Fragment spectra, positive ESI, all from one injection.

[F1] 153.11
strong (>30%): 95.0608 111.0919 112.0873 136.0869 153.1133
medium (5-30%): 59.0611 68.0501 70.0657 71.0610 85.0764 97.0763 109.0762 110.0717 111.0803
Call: Low-mass fragments fit 85.0764 C4H9N2+, 70.0657 C4H8N+. Retention 635 s.

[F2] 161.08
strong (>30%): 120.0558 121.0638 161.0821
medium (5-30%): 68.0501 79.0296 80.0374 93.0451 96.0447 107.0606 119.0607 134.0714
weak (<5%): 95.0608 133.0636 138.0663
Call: Low-mass fragments fit 107.0606 C6H7N2+, 96.0447 C5H6NO+, 95.0608 C5H7N2+, 93.0451 C5H5N2+, 79.0296 C4H3N2+, 68.0501 C4H6N+. Retention 635 s.

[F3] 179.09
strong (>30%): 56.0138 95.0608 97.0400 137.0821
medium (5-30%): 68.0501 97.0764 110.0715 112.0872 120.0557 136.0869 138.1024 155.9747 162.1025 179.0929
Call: Low-mass fragments fit 137.0821 C6H9N4+, 112.0872 C5H10N3+, 110.0715 C5H8N3+, 97.0764 C5H9N2+, 97.0400 C4H5N2O+, 95.0608 C5H7N2+, 68.0501 C4H6N+. Retention 642 s.

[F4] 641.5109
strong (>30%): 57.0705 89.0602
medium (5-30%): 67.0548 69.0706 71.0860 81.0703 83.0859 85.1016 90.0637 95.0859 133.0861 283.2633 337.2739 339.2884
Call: Low-mass fragments fit 133.0861 C6H13O3+, 95.0859 C7H11+, 89.0602 C4H9O2+, 85.1016 C6H13+, 83.0859 C6H11+, 81.0703 C6H9+, 71.0860 C5H11+, 67.0548 C5H7+. Possible markers: 133.0861 (polyethylene glycol unit), 89.0602 (polyethylene glycol unit). Retention 643 s.

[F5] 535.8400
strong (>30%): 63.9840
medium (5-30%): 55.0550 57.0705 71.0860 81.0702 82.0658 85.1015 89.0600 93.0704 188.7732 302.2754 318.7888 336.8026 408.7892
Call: Reads as inorganic or metal-containing ion. A better scan would help confirm this. Confidence 0.78. Retention 644 s.

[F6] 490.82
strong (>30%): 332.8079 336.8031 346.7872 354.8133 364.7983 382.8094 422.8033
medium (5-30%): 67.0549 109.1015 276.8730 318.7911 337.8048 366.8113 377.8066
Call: Reads as inorganic or metal-containing ion. Confidence 0.80. Retention 644 s.

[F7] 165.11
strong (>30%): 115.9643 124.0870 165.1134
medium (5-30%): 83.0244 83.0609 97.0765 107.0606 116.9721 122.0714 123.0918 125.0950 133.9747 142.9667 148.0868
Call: Low-mass fragments fit 97.0765 C5H9N2+, 83.0609 C4H7N2+. Retention 645 s.

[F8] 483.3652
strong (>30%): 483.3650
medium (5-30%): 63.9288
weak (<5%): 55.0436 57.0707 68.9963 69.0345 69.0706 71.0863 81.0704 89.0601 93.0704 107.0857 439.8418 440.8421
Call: Low-mass fragments fit 107.0857 C8H11+, 89.0601 C4H9O2+, 81.0704 C6H9+. Retention 645 s.

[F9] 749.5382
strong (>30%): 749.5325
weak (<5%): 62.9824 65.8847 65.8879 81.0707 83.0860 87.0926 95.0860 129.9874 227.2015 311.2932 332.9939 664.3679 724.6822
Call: Low-mass fragments fit 95.0860 C7H11+, 83.0860 C6H11+. Retention 646 s.

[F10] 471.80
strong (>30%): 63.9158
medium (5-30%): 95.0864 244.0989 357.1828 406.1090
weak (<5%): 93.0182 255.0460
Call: Reads as inorganic or metal-containing ion. A better scan would help confirm this. Confidence 0.78. Retention 647 s.

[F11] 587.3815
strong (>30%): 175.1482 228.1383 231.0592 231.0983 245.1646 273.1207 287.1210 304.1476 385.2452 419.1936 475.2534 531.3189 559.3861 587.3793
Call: No confident match or formula. Retention 648 s.

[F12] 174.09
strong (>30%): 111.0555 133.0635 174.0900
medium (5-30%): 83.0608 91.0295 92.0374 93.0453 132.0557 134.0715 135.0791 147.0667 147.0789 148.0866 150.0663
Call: Low-mass fragments fit 147.0667 C7H7N4+, 134.0715 C7H8N3+, 132.0557 C7H6N3+. Retention 649 s.

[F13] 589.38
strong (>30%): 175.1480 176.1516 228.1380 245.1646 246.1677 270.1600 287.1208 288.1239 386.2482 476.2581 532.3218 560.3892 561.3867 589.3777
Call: Unassigned. Retention 650 s.

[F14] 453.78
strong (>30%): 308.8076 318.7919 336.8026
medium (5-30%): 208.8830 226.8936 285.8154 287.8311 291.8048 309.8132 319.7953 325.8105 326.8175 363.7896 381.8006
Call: Reads as inorganic or metal-containing ion. Confidence 0.80. Retention 655 s.

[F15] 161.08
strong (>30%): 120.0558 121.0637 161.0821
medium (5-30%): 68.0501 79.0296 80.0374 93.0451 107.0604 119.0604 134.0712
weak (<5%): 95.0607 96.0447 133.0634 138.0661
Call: Low-mass fragments fit 107.0604 C6H7N2+, 96.0447 C5H6NO+, 95.0607 C5H7N2+, 93.0451 C5H5N2+, 79.0296 C4H3N2+, 68.0501 C4H6N+. Retention 656 s.

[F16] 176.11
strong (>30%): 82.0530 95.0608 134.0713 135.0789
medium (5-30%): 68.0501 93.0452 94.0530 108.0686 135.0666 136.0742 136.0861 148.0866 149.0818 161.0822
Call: Not annotated. Retention 656 s.

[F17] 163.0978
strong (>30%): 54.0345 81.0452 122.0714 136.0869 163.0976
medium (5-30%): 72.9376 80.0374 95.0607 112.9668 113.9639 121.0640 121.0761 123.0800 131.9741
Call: Low-mass fragments fit 136.0869 C7H10N3+, 122.0714 C6H8N3+, 121.0761 C7H9N2+, 95.0607 C5H7N2+, 81.0452 C4H5N2+. Retention 657 s.

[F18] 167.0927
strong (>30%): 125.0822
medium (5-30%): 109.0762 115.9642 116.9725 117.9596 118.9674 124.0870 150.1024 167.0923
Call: Low-mass fragments fit 125.0822 C5H9N4+, 124.0870 C6H10N3+, 109.0762 C6H9N2+. Retention 657 s.

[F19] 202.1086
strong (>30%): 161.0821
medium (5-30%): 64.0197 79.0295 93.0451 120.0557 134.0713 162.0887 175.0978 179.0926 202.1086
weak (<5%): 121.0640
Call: Low-mass fragments fit 134.0713 C7H8N3+, 120.0557 C6H6N3+, 93.0451 C5H5N2+, 79.0295 C4H3N2+. Retention 657 s.

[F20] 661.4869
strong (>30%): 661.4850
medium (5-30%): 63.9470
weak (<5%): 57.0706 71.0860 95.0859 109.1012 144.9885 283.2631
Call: Low-mass fragments fit 109.1012 C8H13+, 95.0859 C7H11+, 71.0860 C5H11+. Retention 657 s.

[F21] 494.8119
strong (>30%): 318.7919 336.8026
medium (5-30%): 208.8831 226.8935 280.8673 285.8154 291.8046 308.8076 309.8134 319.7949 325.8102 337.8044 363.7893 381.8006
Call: Reads as inorganic or metal-containing ion. Confidence 0.80. Retention 658 s.

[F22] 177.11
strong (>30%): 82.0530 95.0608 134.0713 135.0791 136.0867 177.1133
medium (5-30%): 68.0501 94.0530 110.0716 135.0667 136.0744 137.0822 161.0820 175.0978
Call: Low-mass fragments fit 110.0716 C5H8N3+, 95.0608 C5H7N2+, 68.0501 C4H6N+. Possible markers: 110.0716 (histidine immonium). Retention 659 s.

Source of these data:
Sample origin: Euphorbiaceae
Instrument: Q-Exactive Plus
Preparation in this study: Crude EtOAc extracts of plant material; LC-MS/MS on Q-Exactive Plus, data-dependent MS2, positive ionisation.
Material: plant crude extract
Method: Q-Exactive Plus, ddMS2, positive mode
Extract: ethyl acetate
Setting: New Caledonia
Title: New Caledonian Euphorbiaceae part2
